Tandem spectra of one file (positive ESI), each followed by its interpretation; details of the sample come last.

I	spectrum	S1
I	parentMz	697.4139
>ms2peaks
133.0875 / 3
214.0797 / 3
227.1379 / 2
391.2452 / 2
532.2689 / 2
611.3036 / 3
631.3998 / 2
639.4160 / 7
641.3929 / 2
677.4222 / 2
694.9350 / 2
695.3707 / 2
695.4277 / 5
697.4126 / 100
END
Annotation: Ion formula probably C35H62NaO12+. This ion alone may not settle the call. RT = 6.4 min

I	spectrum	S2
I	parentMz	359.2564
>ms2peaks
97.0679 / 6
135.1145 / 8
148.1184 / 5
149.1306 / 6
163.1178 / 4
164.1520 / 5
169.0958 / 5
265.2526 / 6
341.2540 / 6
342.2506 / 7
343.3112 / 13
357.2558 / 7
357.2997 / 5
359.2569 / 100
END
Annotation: Ion formula C21H36NaO3+; adduct and structure open. This ion alone may not settle the call. RT = 6.6 min

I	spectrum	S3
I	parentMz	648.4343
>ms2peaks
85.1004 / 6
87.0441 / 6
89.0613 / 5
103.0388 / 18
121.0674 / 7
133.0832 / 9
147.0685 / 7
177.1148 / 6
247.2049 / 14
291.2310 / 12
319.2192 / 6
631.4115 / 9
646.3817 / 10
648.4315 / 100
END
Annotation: Ion formula probably C33H62NO11+. A better scan would help confirm this. RT = 6.4 min

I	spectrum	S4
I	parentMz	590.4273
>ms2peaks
85.0996 / 11
89.0595 / 34
103.0386 / 10 C4H7O3+
121.0654 / 23 C8H9O+
133.0841 / 29
165.0899 / 10
177.1124 / 21
247.2069 / 22 C17H27O+
291.2288 / 22
338.2150 / 11
573.4018 / 37 C31H57O9+
574.3958 / 18 C30H56NO9+
588.4048 / 84
590.4251 / 100 C31H60NO9+ (precursor)
END
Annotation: Ion formula probably C31H60NO9+. Likely class: Phenol ethers. RT = 6.4 min

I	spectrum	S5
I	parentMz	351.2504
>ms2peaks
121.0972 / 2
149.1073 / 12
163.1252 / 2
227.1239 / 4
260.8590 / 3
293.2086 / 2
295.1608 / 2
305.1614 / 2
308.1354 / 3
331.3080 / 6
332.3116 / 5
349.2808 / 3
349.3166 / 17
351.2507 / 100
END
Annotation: By mass alone: 149.1073 C9H13N2+, 121.0972 C4H13N2O2+. No formula scored well. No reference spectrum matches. RT = 6.5 min

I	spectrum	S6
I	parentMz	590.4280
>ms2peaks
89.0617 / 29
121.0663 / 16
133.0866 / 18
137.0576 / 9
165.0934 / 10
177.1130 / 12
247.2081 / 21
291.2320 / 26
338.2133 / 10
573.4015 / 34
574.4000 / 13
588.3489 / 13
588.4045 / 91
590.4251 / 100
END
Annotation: Ion formula probably C31H60NO9+. RT = 6.4 min

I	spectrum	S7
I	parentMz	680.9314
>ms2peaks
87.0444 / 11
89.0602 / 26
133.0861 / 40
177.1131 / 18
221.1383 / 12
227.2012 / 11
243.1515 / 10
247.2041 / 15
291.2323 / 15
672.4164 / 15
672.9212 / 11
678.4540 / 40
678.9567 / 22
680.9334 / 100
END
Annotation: By mass alone: 89.0602 C4H9O2+, 87.0444 C4H7O2+. No formula scored well. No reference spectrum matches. RT = 6.2 min

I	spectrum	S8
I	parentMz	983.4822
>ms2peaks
143.0860 / 8 C11H11+
197.1362 / 8
503.3311 / 8
563.3363 / 10 C33H48NaO6+
743.4048 / 15
803.4136 / 10
804.4388 / 8
863.4426 / 16
923.4655 / 18
924.4813 / 8
979.5368 / 8
980.5085 / 16
981.5021 / 43
983.4830 / 100 C47H76NaO20+ (precursor)
END
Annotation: Ion formula probably C47H76NaO20+. RT = 6.6 min

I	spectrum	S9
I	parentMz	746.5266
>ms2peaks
89.0611 / 27
133.0858 / 36 C6H13O3+
177.1127 / 17 C8H17O4+
221.1387 / 8 C10H21O5+
227.2018 / 100 C14H27O2+
228.2048 / 17
247.2066 / 17 C17H27O+
291.2314 / 15 C19H31O2+
495.2580 / 6
738.4608 / 9
738.9601 / 6
744.4951 / 37
744.9937 / 30
746.5213 / 37 C36H76NO14+ (precursor)
END
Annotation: Likely formula C36H72O14 ([M+NH4]+, ion C36H76NO14+). A better scan would help confirm this. RT = 6.2 min.
Ranked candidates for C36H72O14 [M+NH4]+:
CCCCCCCCCCCC(=O)OCCOCCOCCOCCOCCOCCOCCOCCOCCOCCOCCOCCO (0.31)
not listed (0.69)

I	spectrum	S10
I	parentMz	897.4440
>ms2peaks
149.1317 / 6 C11H17+
437.3099 / 6 C22H45O8+
558.3941 / 7 C34H54O6+•
597.3493 / 6
657.3629 / 10 C35H54NaO10+
775.4126 / 9
777.4008 / 9 C39H62NaO14+
835.4379 / 11 C40H67O18+
837.4261 / 17 C41H66NaO16+
893.4532 / 12
895.3947 / 7
895.4701 / 28
895.5366 / 6
897.4464 / 100 C43H70NaO18+ (precursor)
END
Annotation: Ion formula probably C43H70NaO18+. A better scan would help confirm this. RT = 6.6 min

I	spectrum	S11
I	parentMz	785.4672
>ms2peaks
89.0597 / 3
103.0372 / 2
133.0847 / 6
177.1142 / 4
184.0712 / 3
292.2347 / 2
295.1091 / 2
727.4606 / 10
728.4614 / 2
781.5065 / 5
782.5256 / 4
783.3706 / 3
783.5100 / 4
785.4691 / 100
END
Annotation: By mass alone: 89.0597 C4H9O2+. No formula scored well. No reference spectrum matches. RT = 6.4 min

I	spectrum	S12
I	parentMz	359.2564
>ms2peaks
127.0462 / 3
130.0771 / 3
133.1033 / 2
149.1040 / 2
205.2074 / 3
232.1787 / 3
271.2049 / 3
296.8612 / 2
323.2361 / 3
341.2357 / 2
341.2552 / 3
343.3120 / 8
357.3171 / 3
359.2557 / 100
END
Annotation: Ion formula C21H36NaO3+; adduct and structure open. This ion alone may not settle the call. RT = 6.6 min

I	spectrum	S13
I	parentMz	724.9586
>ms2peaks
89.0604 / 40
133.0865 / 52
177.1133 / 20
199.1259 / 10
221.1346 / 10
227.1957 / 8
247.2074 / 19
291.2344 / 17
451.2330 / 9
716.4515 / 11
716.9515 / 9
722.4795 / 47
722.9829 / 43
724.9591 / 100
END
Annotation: By mass alone: 133.0865 C6H13O3+, 89.0604 C4H9O2+. No formula scored well. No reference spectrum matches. RT = 6.2 min

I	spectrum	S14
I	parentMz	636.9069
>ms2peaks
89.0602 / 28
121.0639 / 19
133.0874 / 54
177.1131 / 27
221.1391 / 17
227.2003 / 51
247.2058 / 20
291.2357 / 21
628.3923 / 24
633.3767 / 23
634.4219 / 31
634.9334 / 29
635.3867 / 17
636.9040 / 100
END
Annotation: By mass alone: 89.0602 C4H9O2+. No formula scored well. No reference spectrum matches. RT = 6.3 min

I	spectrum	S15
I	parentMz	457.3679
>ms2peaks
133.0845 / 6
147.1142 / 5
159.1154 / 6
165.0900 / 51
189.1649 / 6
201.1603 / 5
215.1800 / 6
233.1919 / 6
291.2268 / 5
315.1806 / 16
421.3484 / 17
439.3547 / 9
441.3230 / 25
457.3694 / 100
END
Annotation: Ion formula C30H49O3+; adduct and structure open. RT = 6.5 min

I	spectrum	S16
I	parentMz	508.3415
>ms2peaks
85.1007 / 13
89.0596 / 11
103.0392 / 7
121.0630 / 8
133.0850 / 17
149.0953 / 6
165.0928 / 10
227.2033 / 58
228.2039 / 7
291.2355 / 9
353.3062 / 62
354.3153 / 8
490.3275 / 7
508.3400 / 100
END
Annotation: By mass alone: 103.0392 C4H7O3+, 89.0596 C4H9O2+, 85.1007 C6H13+. No formula scored well. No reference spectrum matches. RT = 6.3 min

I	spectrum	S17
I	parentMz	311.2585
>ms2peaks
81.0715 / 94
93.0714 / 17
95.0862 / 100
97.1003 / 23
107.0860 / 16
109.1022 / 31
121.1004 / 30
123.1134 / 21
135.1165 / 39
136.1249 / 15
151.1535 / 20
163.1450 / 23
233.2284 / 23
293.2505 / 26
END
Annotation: Ion formula C19H35O3+; adduct and structure open. A better scan would help confirm this. RT = 6.5 min

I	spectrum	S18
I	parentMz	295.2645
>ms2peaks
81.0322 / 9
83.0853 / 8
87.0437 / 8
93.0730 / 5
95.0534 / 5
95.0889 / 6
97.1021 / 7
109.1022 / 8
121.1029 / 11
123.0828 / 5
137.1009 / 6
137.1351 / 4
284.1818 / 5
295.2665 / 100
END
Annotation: By mass alone: 109.1022 C8H13+, 97.1021 C7H13+, 87.0437 C4H7O2+, 83.0853 C6H11+. No formula scored well. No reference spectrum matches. RT = 6.6 min

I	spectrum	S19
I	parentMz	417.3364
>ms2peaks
95.0880 / 4
121.0660 / 5
137.0597 / 100 C8H9O2+
138.0611 / 12
147.1174 / 5 C11H15+
163.0717 / 10
166.0957 / 5
191.1088 / 5
201.1282 / 5 C14H17O+
207.1009 / 11 C12H15O3+
217.1234 / 8 C14H17O2+
233.1129 / 5
399.3051 / 4
417.3343 / 89 C27H45O3+ (precursor)
END
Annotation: Likely formula C27H44O3 ([M+H]+, ion C27H45O3+). A better scan would help confirm this. RT = 6.5 min

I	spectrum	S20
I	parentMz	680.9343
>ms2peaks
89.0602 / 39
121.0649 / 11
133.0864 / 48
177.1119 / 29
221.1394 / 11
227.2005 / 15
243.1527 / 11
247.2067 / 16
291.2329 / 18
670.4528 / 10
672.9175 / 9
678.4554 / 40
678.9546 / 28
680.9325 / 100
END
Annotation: By mass alone: 133.0864 C6H13O3+, 89.0602 C4H9O2+. No formula scored well. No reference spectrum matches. RT = 6.2 min

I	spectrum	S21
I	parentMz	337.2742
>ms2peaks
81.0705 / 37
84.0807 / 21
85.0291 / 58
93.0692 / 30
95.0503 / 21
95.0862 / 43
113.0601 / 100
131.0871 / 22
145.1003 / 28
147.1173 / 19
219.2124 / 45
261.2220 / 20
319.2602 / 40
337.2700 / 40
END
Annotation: By mass alone: 147.1173 C11H15+, 113.0601 C6H9O2+, 95.0862 C7H11+, 93.0692 C7H9+, 85.0291 C4H5O2+, 84.0807 C5H10N+, 81.0705 C6H9+. No formula scored well. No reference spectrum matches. RT = 6.6 min

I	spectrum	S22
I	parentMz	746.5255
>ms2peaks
89.0602 / 34 C4H9O2+
133.0851 / 26 C6H13O3+
177.1132 / 18 C8H17O4+
221.1405 / 8
227.2014 / 100 C14H27O2+
228.2026 / 13
247.2048 / 15 C17H27O+
291.2334 / 9 C19H31O2+
451.2325 / 7
729.4973 / 8 C36H73O14+
736.4871 / 8
744.4921 / 35
744.9979 / 42
746.5280 / 56 C36H76NO14+ (precursor)
END
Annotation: Tentatively CCCCCCCCCCCC(=O)OCCOCCOCCOCCOCCOCCOCCOCCOCCOCCOCCOCCO or a related isomer (C36H72O14, [M+NH4]+). RT = 6.2 min.
Ranked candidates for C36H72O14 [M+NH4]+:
CCCCCCCCCCCC(=O)OCCOCCOCCOCCOCCOCCOCCOCCOCCOCCOCCOCCO (0.66)
not listed (0.34)

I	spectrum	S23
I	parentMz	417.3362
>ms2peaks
81.0717 / 4
137.0605 / 100 C8H9O2+
138.0658 / 10
163.0751 / 4 C10H11O2+
165.0944 / 6
174.0651 / 3
177.0922 / 10 C11H13O2+
191.1052 / 7
207.1018 / 16 C12H15O3+
217.1233 / 8 C14H17O2+
271.1472 / 6
399.2870 / 4
399.3273 / 8 C27H43O2+
417.3376 / 97 C27H45O3+ (precursor)
END
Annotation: Likely formula C27H44O3 ([M+H]+, ion C27H45O3+). A better scan would help confirm this. RT = 6.5 min

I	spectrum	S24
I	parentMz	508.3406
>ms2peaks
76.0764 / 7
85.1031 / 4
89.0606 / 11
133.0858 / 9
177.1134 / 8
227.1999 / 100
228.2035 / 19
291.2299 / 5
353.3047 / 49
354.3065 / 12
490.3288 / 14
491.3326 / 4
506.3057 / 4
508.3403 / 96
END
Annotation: Precursor loses H2O to 490.3288. By mass alone: 89.0606 C4H9O2+, 76.0764 C3H10NO+. No formula scored well. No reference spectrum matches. RT = 6.3 min

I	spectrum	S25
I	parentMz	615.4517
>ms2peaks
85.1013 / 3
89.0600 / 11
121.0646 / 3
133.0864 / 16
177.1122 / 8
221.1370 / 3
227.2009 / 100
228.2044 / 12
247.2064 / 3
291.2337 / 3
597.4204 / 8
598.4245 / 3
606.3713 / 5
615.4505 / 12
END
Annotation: By mass alone: 133.0864 C6H13O3+, 89.0600 C4H9O2+. No formula scored well. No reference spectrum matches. RT = 6.3 min

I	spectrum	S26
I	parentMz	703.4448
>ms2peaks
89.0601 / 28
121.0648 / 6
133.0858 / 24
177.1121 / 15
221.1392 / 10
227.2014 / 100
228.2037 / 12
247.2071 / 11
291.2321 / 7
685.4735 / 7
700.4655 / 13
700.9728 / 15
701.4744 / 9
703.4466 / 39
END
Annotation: By mass alone: 89.0601 C4H9O2+. No formula scored well. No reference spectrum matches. RT = 6.2 min

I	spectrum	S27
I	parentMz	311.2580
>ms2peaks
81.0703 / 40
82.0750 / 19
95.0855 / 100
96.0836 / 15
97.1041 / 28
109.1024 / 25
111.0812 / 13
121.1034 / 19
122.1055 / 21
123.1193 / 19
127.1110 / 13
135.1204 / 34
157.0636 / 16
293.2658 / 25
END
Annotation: Ion formula C19H35O3+; adduct and structure open. RT = 6.5 min

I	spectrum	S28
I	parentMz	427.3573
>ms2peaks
95.0854 / 7 C7H11+
107.0850 / 5 C8H11+
110.1058 / 4
137.0980 / 4
137.1385 / 4
140.1199 / 4
163.1496 / 4
165.0902 / 100 C10H13O2+
166.0953 / 7
179.1059 / 4
180.1122 / 5
359.2601 / 8
425.3393 / 6
427.3566 / 21 C29H47O2+ (precursor)
END
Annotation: Ion formula probably C29H47O2+. Likely class: Prenol lipids. RT = 6.6 min.
Ranked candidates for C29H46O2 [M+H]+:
CC(C)=CCCC(C)=CCCC(C)CCCC1(C)CCc2c(C)c(O)c(C)c(C)c2O1 (0.14)
not listed (0.86)

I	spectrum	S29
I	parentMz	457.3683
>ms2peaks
133.1002 / 8
135.1178 / 5 C10H15+
165.0919 / 19 C10H13O2+
187.1493 / 5 C14H19+
203.1800 / 9 C15H23+
215.1800 / 6 C16H23+
219.1732 / 7 C15H23O+
233.1907 / 6 C16H25O+
315.1800 / 11
421.3473 / 17 C30H45O+
422.3509 / 5
439.3537 / 11
441.3200 / 13
457.3682 / 100 C30H49O3+ (precursor)
END
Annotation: Ion formula C30H49O3+; adduct and structure open. A better scan would help confirm this. RT = 6.4 min

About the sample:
Organism or sample type: Homo sapiens
Mass spectrometer: maXis impact HD
Extract: 90% ethanol-water
Method: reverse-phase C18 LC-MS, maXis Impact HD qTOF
Material: stool (fecal swab)
Data set: American Gut Phase 1 - Metabolomics
Tags: human, stool, fecal, metabolome
